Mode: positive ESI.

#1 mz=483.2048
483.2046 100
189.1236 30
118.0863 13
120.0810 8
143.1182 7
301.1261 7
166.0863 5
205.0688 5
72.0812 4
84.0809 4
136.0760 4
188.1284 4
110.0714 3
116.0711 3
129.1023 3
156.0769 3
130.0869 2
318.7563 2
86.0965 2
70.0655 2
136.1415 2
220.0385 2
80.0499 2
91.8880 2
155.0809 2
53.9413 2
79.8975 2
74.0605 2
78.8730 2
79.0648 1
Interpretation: Small ions: 156.0769 C6H10N3O2+, 143.1182 C7H15N2O+, 136.0760 C8H10NO+, 130.0869 C6H12NO2+, 129.1023 C6H13N2O+, 120.0810 C8H10N+, 118.0863 C5H12NO2+, 116.0711 C5H10NO2+, 110.0714 C5H8N3+, 86.0965 C5H12N+, 84.0809 C5H10N+, 80.0499 C5H6N+, 74.0605 C3H8NO+, 72.0812 C4H10N+, 70.0655 C4H8N+. No confident formula. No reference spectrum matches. RT = 30 s
